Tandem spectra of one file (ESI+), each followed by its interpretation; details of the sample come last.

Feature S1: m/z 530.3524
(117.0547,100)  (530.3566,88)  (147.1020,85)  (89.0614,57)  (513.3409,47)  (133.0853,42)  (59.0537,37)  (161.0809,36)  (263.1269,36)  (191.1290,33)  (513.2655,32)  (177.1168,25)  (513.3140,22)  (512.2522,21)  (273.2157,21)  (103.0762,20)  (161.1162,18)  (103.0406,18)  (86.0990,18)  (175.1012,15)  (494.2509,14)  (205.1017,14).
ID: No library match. No confident formula. Fragments with one fitting formula: 117.0547 C5H9O3+, 89.0614 C4H9O2+. RT = 247 s

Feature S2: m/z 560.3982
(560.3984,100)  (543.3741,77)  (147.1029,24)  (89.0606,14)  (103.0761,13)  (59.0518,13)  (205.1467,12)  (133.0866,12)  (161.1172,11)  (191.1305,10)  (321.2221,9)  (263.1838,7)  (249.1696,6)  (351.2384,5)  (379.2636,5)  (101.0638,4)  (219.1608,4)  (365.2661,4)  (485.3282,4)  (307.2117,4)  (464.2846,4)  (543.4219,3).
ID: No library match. No confident formula. Precursor loses NH3 to 543.3741. Fragments with one fitting formula: 89.0606 C4H9O2+. RT = 247 s

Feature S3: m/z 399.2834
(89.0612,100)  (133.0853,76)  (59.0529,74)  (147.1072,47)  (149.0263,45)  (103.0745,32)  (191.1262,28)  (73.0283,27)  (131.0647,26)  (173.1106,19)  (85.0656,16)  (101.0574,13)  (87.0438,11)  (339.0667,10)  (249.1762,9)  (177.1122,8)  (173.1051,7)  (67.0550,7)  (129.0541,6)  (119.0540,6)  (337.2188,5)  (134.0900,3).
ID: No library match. No confident formula. Fragments with one fitting formula: 89.0612 C4H9O2+, 87.0438 C4H7O2+, 73.0283 C3H5O2+, 67.0550 C5H7+. RT = 250 s

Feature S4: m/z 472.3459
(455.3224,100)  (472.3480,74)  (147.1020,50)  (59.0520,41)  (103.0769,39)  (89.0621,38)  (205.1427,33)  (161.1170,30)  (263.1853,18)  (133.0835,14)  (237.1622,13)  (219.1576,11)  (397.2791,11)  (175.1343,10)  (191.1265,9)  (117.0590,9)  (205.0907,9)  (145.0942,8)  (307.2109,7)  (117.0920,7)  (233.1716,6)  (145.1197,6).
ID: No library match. No confident formula. Precursor loses NH3 to 455.3224. Fragments with one fitting formula: 103.0769 C5H11O2+. RT = 251 s

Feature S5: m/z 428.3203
(59.0517,100)  (411.2979,89) [C20H43O8+ loss of NH3]  (103.0757,85) [C5H11O2+]  (161.1178,52) [C8H17O3+]  (89.0611,46) [C4H9O2+]  (147.1011,44) [C7H15O3+]  (205.1432,43) [C10H21O4+]  (263.1878,17)  (117.0559,17) [C5H9O3+]  (133.0851,17)  (185.1339,15) [C14H17+]  (219.1599,15) [C11H23O4+]  (175.1342,14) [C9H19O3+]  (157.1023,11) [C12H13+]  (73.0656,11) [C4H9O+]  (357.1973,10)  (203.1283,10) [C10H19O4+]  (321.2217,10)  (103.0367,10)  (233.1738,10) [C12H25O4+]  (131.0884,9)  (321.2355,9).
ID: Ion C20H46NO8+, likely [M+NH4]+ of C20H42O8; structure open. Class: Organooxygen compounds. A better scan would help confirm this. Confidence 0.89. RT = 252 s

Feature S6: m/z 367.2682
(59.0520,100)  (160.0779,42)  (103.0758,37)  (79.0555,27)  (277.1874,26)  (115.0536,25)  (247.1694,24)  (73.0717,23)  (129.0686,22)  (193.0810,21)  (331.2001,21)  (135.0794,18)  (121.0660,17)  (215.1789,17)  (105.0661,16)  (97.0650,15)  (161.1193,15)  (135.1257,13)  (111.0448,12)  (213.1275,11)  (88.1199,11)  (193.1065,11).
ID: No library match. No confident formula. Fragments with one fitting formula: 79.0555 C6H7+. RT = 255 s

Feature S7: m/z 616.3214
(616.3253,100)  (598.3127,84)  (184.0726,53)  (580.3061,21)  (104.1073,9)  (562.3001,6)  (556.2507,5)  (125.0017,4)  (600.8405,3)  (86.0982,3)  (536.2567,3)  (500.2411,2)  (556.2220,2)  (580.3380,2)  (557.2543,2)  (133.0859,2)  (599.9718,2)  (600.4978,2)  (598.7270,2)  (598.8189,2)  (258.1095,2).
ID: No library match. Candidate ion formulas, none certain: C30H51NO10P+ 0.66; C35H47NNaO7+ 0.33. If right, neutral C30H50NO10P, [M+H]+. Under C30H51NO10P+: assigned ions: 598.3127 C30H49NO9P+, 580.3061 C30H47NO8P+, 125.0017 C2H6O4P+, 104.1073 C5H14NO+. Precursor loses H2O to 598.3127, 2 H2O to 580.3061. RT = 255 s

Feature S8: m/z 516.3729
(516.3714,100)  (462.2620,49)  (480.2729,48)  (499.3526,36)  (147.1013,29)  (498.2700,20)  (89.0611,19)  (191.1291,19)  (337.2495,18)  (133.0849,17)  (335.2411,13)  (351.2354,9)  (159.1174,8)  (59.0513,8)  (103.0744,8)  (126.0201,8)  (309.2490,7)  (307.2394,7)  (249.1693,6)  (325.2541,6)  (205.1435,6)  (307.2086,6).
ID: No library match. No confident formula. Precursor loses NH3 to 499.3526. Fragments with one fitting formula: 159.1174 C12H15+, 126.0201 C5H4NO3+, 89.0611 C4H9O2+. RT = 256 s

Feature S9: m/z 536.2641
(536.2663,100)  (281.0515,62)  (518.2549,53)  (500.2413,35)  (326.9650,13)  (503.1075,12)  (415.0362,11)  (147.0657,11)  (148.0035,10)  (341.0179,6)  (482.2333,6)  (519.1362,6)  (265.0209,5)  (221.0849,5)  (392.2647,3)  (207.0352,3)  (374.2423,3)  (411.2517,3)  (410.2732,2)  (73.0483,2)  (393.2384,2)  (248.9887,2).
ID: Ion formula C26H43NNaO7S+; adduct and structure open. Another ion of the same compound would help confirm this. RT = 256 s

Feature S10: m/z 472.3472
(472.3484,100) [C22H50NO9+ precursor]  (147.1012,72) [C7H15O3+]  (455.3215,41) [C22H47O9+ loss of NH3]  (89.0610,30) [C4H9O2+]  (249.1674,26)  (133.0867,23) [C6H13O3+]  (205.1448,19) [C10H21O4+]  (103.0767,18) [C5H11O2+]  (191.1284,18) [C9H19O4+]  (413.1598,18)  (59.0515,13)  (431.1660,11)  (365.2463,7)  (131.1061,6) [C7H15O2+]  (307.2269,6)  (161.1167,5) [C8H17O3+]  (101.0578,5)  (251.1904,5)  (263.1864,5)  (307.2087,5)  (73.0669,4)  (87.0832,4).
ID: Ion formula probably C22H50NO9+. The call may need more than this one scan. Confidence 0.56. RT = 258 s.
Possible structures for C22H46O9 [M+NH4]+ (probability): CCCCCCOCCOCCOCCOCCOCCOCCOCCOCCO (10%); CCC(C)CCOCCOCCOCCOCCOCCOCCOCCOCCO (4%); none of these (86%)

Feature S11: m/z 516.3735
(516.3760,100) [C24H54NO10+ precursor]  (499.3489,31) [C24H51O10+ loss of NH3]  (147.1020,23) [C7H15O3+]  (89.0609,20) [C4H9O2+]  (133.0863,17) [C6H13O3+]  (191.1259,14)  (480.2714,11)  (462.2719,9)  (249.1705,8) [C12H25O5+]  (103.0753,7) [C5H11O2+]  (293.1920,7)  (463.2728,7)  (59.0521,7)  (351.2289,6)  (235.1536,6) [C11H23O5+]  (177.1120,4) [C8H17O4+]  (498.2780,4)  (351.2466,4)  (337.2568,4)  (159.1112,4)  (480.2481,3)  (205.1436,3) [C10H21O4+].
ID: Ion formula probably C24H54NO10+. The call may need more than this one scan. Confidence 0.61. RT = 258 s

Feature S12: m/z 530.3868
(513.3660,100) [C25H53O10+ loss of NH3]  (103.0392,68) [C4H7O3+]  (530.3888,40) [C25H56NO10+ precursor]  (147.0641,37)  (59.0508,30)  (161.1178,24) [C8H17O3+]  (103.0743,24)  (249.1348,24) [C11H21O6+]  (455.3148,20)  (133.0867,17) [C6H13O3+]  (205.1068,16) [C9H17O5+]  (175.1327,15) [C9H19O3+]  (89.0609,14) [C4H9O2+]  (321.2298,12)  (147.0981,10)  (205.1472,10)  (379.2672,9)  (307.1728,8)  (263.1844,8) [C13H27O5+]  (513.3148,8)  (161.0728,7)  (244.2278,7) [C14H30NO2+].
ID: Ion formula probably C25H56NO10+. The call may need more than this one scan. Confidence 0.57. RT = 267 s

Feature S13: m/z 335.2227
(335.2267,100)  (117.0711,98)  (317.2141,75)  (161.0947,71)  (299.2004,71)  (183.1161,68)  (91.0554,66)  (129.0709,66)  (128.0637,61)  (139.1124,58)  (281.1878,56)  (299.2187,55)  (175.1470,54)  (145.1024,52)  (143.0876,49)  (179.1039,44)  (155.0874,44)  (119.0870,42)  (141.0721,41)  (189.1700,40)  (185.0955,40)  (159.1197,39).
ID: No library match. No confident formula. Precursor loses H2O to 317.2141. Fragments with one fitting formula: 145.1024 C11H13+, 129.0709 C10H9+, 119.0870 C9H11+, 117.0711 C9H9+, 91.0554 C7H7+. RT = 276 s

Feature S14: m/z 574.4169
(574.4136,100) [C27H60NO11+ precursor]  (557.3917,24) [C27H57O11+ loss of NH3]  (147.1010,13) [C7H15O3+]  (89.0625,11)  (161.1163,9)  (103.0761,8) [C5H11O2+]  (205.1458,7) [C10H21O4+]  (556.2949,7)  (184.0741,7)  (59.0518,7)  (133.0868,6) [C6H13O3+]  (261.1417,5)  (191.1258,5)  (117.0909,4) [C6H13O2+]  (538.2885,4)  (101.0604,4) [C5H9O2+]  (351.2308,3)  (478.2715,3)  (189.1071,3)  (511.2993,3)  (131.1050,2)  (296.1945,2).
ID: Ion formula probably C27H60NO11+. The call may need more than this one scan. Confidence 0.60. RT = 276 s.
Possible structures for C27H56O11 [M+NH4]+ (probability): CCCCCCCOCCOCCOCCOCCOCCOCCOCCOCCOCCOCCO (10%); none of these (90%)

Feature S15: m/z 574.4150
(574.4155,100) [C27H60NO11+ precursor]  (557.3786,16)  (147.1019,16) [C7H15O3+]  (89.0606,9) [C4H9O2+]  (133.0849,7)  (103.0765,6) [C5H11O2+]  (351.2404,6)  (191.1296,6) [C9H19O4+]  (249.1691,5) [C12H25O5+]  (205.1441,5) [C10H21O4+]  (59.0522,5)  (409.2779,3)  (184.0748,3)  (261.1508,3) [C16H21O3+]  (177.1108,2)  (365.2487,2)  (161.1195,2)  (131.1044,2)  (101.0606,2) [C5H9O2+]  (307.2155,2)  (556.2966,2)  (145.0845,2).
ID: Ion formula probably C27H60NO11+. The call may need more than this one scan. Confidence 0.68. RT = 280 s.
Possible structures for C27H56O11 [M+NH4]+ (probability): CCCCCCCOCCOCCOCCOCCOCCOCCOCCOCCOCCOCCO (12%); CCCCCCOCCOCCOCCOCCOCCOCCOCCOCCOCCOCCOC (3%); none of these (85%)

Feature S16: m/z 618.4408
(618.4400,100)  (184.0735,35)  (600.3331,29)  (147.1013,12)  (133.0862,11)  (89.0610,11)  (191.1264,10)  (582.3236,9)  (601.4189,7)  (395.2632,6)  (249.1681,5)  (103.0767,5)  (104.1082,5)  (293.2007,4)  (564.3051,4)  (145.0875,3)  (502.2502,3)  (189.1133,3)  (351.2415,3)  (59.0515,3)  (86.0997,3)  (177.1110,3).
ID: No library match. No confident formula. Precursor loses NH3 to 601.4189. Fragments with one fitting formula: 104.1082 C5H14NO+, 103.0767 C5H11O2+, 89.0610 C4H9O2+. RT = 281 s

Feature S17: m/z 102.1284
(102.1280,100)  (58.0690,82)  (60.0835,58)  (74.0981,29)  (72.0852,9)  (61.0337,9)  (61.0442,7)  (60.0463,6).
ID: Ion formula C6H16N+; adduct and structure open. Much of the strong signal is not assigned to this ion. RT = 281 s

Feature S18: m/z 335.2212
(220.1781,100)  (335.2239,97) [C20H31O4+ precursor]  (317.2140,75) [C20H29O3+ loss of H2O]  (117.0694,72) [C9H9+]  (183.1213,70)  (155.0876,62) [C12H11+]  (91.0550,61) [C7H7+]  (219.1758,57) [C15H23O+]  (131.0856,53) [C10H11+]  (203.1049,50)  (157.1010,45) [C12H13+]  (271.2012,44)  (129.0709,44) [C10H9+]  (201.1304,43)  (161.0958,43) [C11H13O+]  (119.0852,43) [C9H11+]  (133.1021,42) [C10H13+]  (141.0689,41)  (143.0861,38) [C11H11+]  (105.0699,36) [C8H9+]  (128.0606,36)  (211.1560,36).
ID: Ion formula C20H31O4+; adduct and structure open. Confidence 1.00. RT = 282 s.
Possible structures for C20H32O5 [M+H-H2O]+ (probability): 15-keto-PGF2alpha (LMFA03010026), CCCCCC(=O)C=CC1C(O)CC(O)C1CC=CCCCC(=O)O (18%); PGI2, CCCCCC(O)C=CC1C(O)CC2OC(=CCCCC(=O)O)CC21 (8%); CCCCCC(O)C=CC1C(O)CC2OC(=CCCC(=O)O)CCC21 (3%); none of these (71%)

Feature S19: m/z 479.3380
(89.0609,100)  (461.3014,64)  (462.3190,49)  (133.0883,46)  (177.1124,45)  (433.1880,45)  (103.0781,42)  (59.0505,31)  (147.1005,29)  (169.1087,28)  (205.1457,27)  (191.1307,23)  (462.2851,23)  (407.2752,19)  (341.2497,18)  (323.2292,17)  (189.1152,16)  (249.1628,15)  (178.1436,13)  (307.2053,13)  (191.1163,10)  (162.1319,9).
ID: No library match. No confident formula. Fragments with one fitting formula: 89.0609 C4H9O2+, 59.0505 C3H7O+. RT = 283 s

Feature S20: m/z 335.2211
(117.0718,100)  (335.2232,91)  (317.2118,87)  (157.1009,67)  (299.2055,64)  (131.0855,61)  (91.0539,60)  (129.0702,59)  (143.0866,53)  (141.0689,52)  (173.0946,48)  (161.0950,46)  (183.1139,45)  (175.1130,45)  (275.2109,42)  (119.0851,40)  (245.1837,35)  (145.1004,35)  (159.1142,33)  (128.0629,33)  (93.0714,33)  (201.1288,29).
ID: Ion formula C20H31O4+; adduct and structure open. RT = 284 s

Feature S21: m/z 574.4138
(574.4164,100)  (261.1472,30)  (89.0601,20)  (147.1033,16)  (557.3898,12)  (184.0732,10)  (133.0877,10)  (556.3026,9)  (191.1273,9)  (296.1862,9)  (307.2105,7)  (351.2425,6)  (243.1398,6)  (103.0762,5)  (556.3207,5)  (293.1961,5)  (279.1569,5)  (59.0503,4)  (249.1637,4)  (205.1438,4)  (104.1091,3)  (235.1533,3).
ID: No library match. No confident formula. Precursor loses NH3 to 557.3898. Fragments with one fitting formula: 89.0601 C4H9O2+, 59.0503 C3H7O+. RT = 284 s

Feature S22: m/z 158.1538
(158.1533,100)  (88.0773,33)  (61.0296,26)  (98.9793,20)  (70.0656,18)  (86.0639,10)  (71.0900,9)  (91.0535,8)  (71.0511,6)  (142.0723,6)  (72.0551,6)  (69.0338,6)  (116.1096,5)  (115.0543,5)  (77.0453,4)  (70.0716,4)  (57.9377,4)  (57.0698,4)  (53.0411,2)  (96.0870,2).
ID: Ion formula C9H20NO+; adduct and structure open. A better scan would help confirm this. RT = 285 s

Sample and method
Organism or sample type: Homo sapiens
Acquired on: Q-Tof Premier
Study design: Serum metabolomics of human samples analysed by LC-MS on a Q-Tof Premier.
Method: Q-Tof Premier
Material: serum
Dataset: serum metabolomics
Tags: serum, metabolomics
